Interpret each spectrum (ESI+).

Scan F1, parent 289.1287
(86.0969, 19) = C5H12N+
(111.0455, 13)
(116.0722, 12)
(123.0441, 38) = C7H7O2+
(127.0402, 11)
(131.0833, 25)
(132.1021, 17)
(135.0440, 30) = C8H7O2+
(139.0390, 67) = C7H7O3+
(145.0321, 17)
(147.0457, 11)
(151.0408, 10)
(159.0763, 32) = C6H11N2O3+
(163.0405, 9)
(165.0565, 10) = C12H7N+•
(167.1065, 20) = C10H15O2+
(176.1180, 27) = C10H14N3+
(212.0735, 10)
(219.1366, 10) = C12H17N3O+•
(230.0809, 60) = C13H12NO3+ loss of CH5N3
(231.0877, 10) = C11H11N4O2+ loss of C3H6O
(289.1288, 100) = precursor
-> Ion C14H17N4O3+, likely [M+H]+ of C14H16N4O3; structure open. RT 49 s.

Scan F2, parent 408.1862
(85.0296, 3)
(120.0822, 3)
(123.0457, 5)
(151.0388, 9) = C8H7O3+
(167.0501, 3)
(167.0702, 100) = C9H11O3+
(168.0735, 11)
(181.0515, 4)
(181.0865, 2)
(193.0887, 4)
(211.0963, 16) = C11H15O4+
(212.1026, 4)
(229.1067, 11) = C11H17O5+
(303.0862, 14)
-> Tentatively COc1cc(CC(O)CO)cc(OC)c1OC1OC(CO)C(O)C(O)C1O or a related isomer (C17H26O10, [M+NH4]+). RT 50 s.
Candidates for C17H26O10 [M+NH4]+, with the chance of each: COc1cc(CC(O)CO)cc(OC)c1OC1OC(CO)C(O)C(O)C1O: 0.51; Todatriol glucoside, COc1cc(CC(O)COC2OC(CO)C(O)C(O)C2O)cc(O)c1OC: 0.10; COc1cc(CC(O)COC2OC(CO)C(O)C(O)C2O)cc(OC)c1O: 0.06; none of these: 0.33

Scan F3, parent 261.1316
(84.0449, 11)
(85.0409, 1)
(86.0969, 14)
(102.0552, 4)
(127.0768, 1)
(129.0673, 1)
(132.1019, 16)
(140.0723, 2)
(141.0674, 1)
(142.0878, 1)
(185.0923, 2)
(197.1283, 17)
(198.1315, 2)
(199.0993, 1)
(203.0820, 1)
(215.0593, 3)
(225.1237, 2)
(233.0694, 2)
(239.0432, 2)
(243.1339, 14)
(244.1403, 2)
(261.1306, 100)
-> Fragments with one fitting formula: 132.1019 C6H14NO2+, 102.0552 C4H8NO2+, 86.0969 C5H12N+, 84.0449 C4H6NO+. Commonly read as 86.0969 (leucine or isoleucine immonium), 84.0449 (glutamate or glutamine fragment), though other structures fit. Formula: undetermined. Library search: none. RT 46 s.

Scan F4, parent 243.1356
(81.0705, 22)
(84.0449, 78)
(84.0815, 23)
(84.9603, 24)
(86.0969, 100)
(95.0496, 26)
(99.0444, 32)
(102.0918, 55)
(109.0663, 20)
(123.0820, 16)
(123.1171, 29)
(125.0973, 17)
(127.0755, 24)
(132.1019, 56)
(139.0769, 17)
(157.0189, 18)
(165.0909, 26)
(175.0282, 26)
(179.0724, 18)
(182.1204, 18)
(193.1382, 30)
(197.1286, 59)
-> Fragments with one fitting formula: 132.1019 C6H14NO2+, 127.0755 C7H11O2+, 123.1171 C9H15+, 102.0918 C5H12NO+, 99.0444 C5H7O2+, 95.0496 C6H7O+, 86.0969 C5H12N+, 84.0449 C4H6NO+, 81.0705 C6H9+. Commonly read as 86.0969 (leucine or isoleucine immonium), 84.0449 (glutamate or glutamine fragment), though other structures fit. Formula: undetermined. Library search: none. RT 42 s.

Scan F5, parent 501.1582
(83.9408, 1)
(86.0978, 1)
(122.9989, 1)
(137.0518, 1)
(137.0611, 5)
(138.0638, 1)
(139.8449, 1)
(206.0563, 2)
(207.0648, 1) = C11H11O4+
(241.1099, 1)
(251.1013, 1)
(317.0842, 19) = C11H18NaO9+
(318.0920, 1)
(369.1188, 2) = C17H21O9+
(501.1577, 100) = precursor
-> Tentative composition C20H30NaO13+. A better scan would help confirm this. RT 46 s.
Candidates for C20H30O13 [M+Na]+, with the chance of each: Kelampayoside A, COc1cc(OC2OC(COC3OCC(O)(CO)C3O)C(O)C(O)C2O)cc(OC)c1OC: 0.14; COc1cc(OC2OC(COC3OCC(O)C(O)C3O)C(O)C(O)C2O)cc(OC)c1OC: 0.03; none of these: 0.83

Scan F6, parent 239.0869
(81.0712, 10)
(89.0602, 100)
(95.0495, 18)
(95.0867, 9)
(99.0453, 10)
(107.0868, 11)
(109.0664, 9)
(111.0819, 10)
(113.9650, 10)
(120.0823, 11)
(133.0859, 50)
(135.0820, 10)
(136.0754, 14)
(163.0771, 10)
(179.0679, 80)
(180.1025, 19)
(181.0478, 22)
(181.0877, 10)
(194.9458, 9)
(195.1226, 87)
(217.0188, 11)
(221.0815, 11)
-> Fragments with one fitting formula: 95.0495 C6H7O+. Formula: undetermined. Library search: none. RT 43 s.

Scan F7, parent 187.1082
(79.0547, 4) = C6H7+
(81.0704, 43) = C6H9+
(82.0657, 7) = C5H8N+
(83.0861, 19) = C6H11+
(88.0220, 6)
(95.0859, 8) = C7H11+ loss of CH4N2O3
(97.0651, 6) = C6H9O+ loss of C2H6N2O2
(98.0968, 25) = C6H12N+ loss of C2H3NO3
(99.0808, 17) = C6H11O+ loss of C2H4N2O2
(109.0651, 20) = C7H9O+ loss of CH6N2O2
(118.0466, 6)
(123.0805, 15)
(126.0914, 100) = C7H12NO+ loss of CH3NO2
(127.0754, 17) = C7H11O2+ loss of CH4N2O
(127.0949, 9)
(141.0909, 36)
(142.0945, 5)
(144.1019, 12) = C7H14NO2+ loss of HNCO
(146.0599, 10)
(151.0751, 7)
(163.9401, 6)
(169.0856, 10)
-> Ion C8H15N2O3+, likely [M+H]+ of C8H14N2O3; structure open. RT 53 s.

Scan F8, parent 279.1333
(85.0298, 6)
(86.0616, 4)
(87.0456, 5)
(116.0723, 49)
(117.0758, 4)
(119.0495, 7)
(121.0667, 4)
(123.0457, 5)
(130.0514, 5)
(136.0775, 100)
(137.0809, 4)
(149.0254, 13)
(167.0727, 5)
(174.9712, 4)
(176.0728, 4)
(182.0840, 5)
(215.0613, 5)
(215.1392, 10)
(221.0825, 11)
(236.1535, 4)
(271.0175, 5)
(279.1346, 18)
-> Composition C14H19N2O4+; not identified further. Much of the strong signal is not assigned to this ion. RT 44 s.

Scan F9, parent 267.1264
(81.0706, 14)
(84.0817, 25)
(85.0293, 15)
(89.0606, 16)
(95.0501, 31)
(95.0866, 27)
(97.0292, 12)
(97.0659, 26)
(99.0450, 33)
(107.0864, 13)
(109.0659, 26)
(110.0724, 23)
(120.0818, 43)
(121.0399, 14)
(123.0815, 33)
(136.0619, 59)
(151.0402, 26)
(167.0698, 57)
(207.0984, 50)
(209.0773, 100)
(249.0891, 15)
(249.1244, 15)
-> Formula: undetermined. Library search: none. RT 45 s.

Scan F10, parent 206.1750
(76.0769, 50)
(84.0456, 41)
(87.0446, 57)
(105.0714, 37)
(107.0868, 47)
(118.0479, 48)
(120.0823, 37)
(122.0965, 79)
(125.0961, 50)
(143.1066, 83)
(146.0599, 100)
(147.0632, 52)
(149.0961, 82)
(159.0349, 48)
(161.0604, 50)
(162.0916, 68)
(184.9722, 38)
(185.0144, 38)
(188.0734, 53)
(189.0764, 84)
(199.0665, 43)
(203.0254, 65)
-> Tentative composition C10H24NO3+. A better scan would help confirm this. Much of the strong signal is not assigned to this ion. RT 54 s.

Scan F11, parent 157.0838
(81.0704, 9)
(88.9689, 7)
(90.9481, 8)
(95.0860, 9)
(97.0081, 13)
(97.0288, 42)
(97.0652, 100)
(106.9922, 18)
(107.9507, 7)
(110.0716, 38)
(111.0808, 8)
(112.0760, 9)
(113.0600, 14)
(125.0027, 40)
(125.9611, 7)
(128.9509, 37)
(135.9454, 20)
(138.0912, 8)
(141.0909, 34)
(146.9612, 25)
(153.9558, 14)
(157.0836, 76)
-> Tentative composition C6H14NaO3+. The call may need more than this one scan. Much of the strong signal is not assigned to this ion. RT 42 s.

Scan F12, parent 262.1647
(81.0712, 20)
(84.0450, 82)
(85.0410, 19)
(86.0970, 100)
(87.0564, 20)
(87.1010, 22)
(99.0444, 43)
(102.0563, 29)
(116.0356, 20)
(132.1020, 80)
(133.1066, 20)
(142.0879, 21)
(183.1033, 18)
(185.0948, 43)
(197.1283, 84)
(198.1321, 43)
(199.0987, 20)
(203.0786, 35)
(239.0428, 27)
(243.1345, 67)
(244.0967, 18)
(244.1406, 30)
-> Composition C12H24NO5+; not identified further. A better scan would help confirm this. RT 44 s.

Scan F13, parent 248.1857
(84.0454, 12)
(84.9610, 13)
(85.0654, 38) = C5H9O+
(86.0969, 68)
(88.0406, 25)
(95.0865, 13) = C7H11+
(97.0661, 32)
(107.0867, 24)
(109.0650, 61) = C7H9O+
(124.0881, 13)
(125.0977, 30)
(127.0754, 51) = C7H11O2+
(132.1020, 46)
(155.1066, 100) = C9H15O2+ loss of C3H11NO2
(167.1065, 94) = C10H15O2+ loss of C2H11NO2
(183.0154, 51)
(185.1173, 88) = C10H17O3+ loss of C2H9NO
(197.1200, 24)
(201.1232, 38)
(202.1291, 21)
(203.1287, 15) = C10H19O4+ loss of C2H7N
(222.0465, 21)
-> Tentative composition C12H26NO4+. RT 48 s.

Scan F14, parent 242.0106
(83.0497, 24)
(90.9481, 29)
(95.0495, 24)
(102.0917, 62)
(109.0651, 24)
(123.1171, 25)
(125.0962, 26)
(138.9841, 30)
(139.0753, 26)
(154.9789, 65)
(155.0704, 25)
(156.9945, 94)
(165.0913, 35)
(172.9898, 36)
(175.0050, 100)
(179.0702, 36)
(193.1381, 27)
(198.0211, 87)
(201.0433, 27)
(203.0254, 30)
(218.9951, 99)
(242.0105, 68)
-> Reads as iron adduct ion (FeC8H12NO4+). RT 54 s.

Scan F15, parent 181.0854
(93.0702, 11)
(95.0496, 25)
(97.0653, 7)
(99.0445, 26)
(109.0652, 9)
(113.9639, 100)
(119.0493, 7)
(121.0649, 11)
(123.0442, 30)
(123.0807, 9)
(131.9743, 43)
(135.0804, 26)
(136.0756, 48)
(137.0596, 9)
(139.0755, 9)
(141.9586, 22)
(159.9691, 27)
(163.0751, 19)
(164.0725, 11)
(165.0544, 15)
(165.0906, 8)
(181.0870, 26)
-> Tentative composition C10H13O3+. Much of the strong signal is not assigned to this ion. RT 49 s.

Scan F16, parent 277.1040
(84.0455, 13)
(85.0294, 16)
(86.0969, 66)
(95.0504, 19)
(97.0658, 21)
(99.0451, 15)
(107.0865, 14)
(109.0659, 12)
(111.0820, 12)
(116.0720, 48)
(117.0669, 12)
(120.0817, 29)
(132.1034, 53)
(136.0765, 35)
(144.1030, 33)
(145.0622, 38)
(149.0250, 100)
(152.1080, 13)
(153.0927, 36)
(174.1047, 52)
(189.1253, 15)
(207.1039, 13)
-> Precursor loses C5H8O4 to 145.0622. Fragments with one fitting formula: 86.0969 C5H12N+. Commonly read as 86.0969 (leucine or isoleucine immonium), though other structures fit. Formula: undetermined. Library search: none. RT 50 s.

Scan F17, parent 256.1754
(81.0709, 6) = C6H9+
(84.0821, 6)
(86.0975, 3)
(89.0602, 100) = C4H9O2+
(95.0506, 8)
(95.0867, 3)
(97.0655, 3)
(99.0449, 5) = C5H7O2+
(109.0659, 6)
(111.0818, 9)
(121.0660, 4)
(123.1171, 16) = C9H15+
(133.0859, 65) = C6H13O3+
(137.0611, 4)
(151.0978, 4)
(153.0925, 6)
(177.1140, 9)
(189.0467, 7)
(215.0601, 6)
(239.1267, 5)
(239.1486, 73) = C10H23O6+ loss of NH3
(240.1559, 11)
-> Tentative composition C10H26NO6+. A better scan would help confirm this. RT 51 s.
Candidates for C10H22O6 [M+NH4]+, with the chance of each: pentaethylene glycol, OCCOCCOCCOCCOCCO: 0.14; none of these: 0.86

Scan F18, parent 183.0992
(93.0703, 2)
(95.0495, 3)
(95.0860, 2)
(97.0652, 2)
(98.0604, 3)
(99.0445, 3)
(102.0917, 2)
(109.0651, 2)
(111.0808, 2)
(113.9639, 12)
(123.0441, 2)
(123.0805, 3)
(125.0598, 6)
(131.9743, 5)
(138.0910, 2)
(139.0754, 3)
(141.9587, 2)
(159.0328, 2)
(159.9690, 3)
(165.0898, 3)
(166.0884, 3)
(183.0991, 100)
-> Composition C6H11N6O+; not identified further. May be an in-source fragment. RT 54 s.

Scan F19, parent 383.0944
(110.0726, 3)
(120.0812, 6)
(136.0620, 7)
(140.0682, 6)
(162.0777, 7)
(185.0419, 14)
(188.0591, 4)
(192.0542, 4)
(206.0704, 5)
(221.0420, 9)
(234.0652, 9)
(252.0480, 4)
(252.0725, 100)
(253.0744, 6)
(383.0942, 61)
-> Tentative composition C15H20NaO10+. Much of the strong signal is not assigned to this ion. RT 46 s.

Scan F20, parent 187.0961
(79.0547, 6) = C6H7+
(81.0704, 44) = C6H9+
(83.0861, 19) = C6H11+
(85.0653, 6) = C5H9O+
(86.0969, 8)
(88.0220, 9)
(95.0859, 13) = C7H11+ loss of C2H4O4
(97.0652, 8) = C6H9O+ loss of C3H6O3
(98.0968, 22)
(99.0808, 21) = C6H11O+ loss of C3H4O3
(109.0650, 21) = C7H9O+ loss of C2H6O3
(111.0444, 6) = C6H7O2+ loss of C3H8O2
(111.0806, 7) = C7H11O+ loss of C2H4O3
(123.0806, 17)
(126.0914, 100)
(127.0754, 21) = C7H11O2+ loss of C2H4O2
(127.0950, 11)
(141.0909, 43) = C8H13O2+ loss of CH2O2
(144.1016, 13)
(151.0753, 9) = C9H11O2+ loss of 2 H2O
(163.9399, 9)
(169.0856, 11) = C9H13O3+ loss of H2O
-> Ion C9H15O4+, likely [M+H]+ of C9H14O4; structure open. RT 50 s.

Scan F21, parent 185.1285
(81.0704, 12) = C6H9+
(85.0653, 5) = C5H9O+
(95.0860, 6) = C7H11+ loss of C2H6N2O2
(97.0652, 8) = C6H9O+ loss of C3H8N2O
(98.0604, 11) = C5H8NO+ loss of C4H9NO
(99.0809, 6) = C6H11O+ loss of C3H6N2O
(100.0761, 6) = C5H10NO+ loss of C4H7NO
(109.0651, 14) = C7H9O+ loss of C2H8N2O
(121.0649, 7) = C8H9O+ loss of CH8N2O
(123.0806, 7)
(125.0599, 18) = C7H9O2+ loss of C2H8N2
(125.0964, 5)
(125.1074, 24)
(126.0914, 100) = C7H12NO+ loss of C2H5NO
(127.0754, 8) = C7H11O2+ loss of C2H6N2
(127.0949, 9)
(139.0753, 6) = C8H11O2+ loss of CH6N2
(141.0909, 14) = C8H13O2+ loss of CH4N2
(143.1178, 12) = C7H15N2O+ loss of C2H2O
(149.0596, 6)
(167.0701, 6)
(185.1284, 20) = precursor
-> Ion C9H17N2O2+, likely [M+H]+ of C9H16N2O2; structure open. RT 47 s.
Candidates for C9H16N2O2 [M+H]+, with the chance of each: N-[3-(2-oxopyrrolidin-1-yl)propyl]acetamide, CC(=O)NCCCN1CCCC1=O: 0.41; none of these: 0.59

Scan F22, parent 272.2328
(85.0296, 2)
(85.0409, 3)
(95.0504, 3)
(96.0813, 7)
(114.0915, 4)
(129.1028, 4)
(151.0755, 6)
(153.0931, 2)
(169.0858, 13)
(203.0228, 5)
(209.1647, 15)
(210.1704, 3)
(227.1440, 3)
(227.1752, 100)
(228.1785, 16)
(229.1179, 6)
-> Precursor loses C2H7N to 227.1752. Fragments with one fitting formula: 96.0813 C6H10N+. Ranked ion formulas (unconfirmed): C14H30N3O2+ (41% of fragment height). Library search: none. RT 51 s.

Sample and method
Listed for the study as a whole: Homo sapiens, environmental samples
Acquired on: Orbitrap (Q-Exactive)
Preparation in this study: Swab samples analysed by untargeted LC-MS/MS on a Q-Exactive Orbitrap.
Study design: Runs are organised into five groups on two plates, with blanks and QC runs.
Material: swab
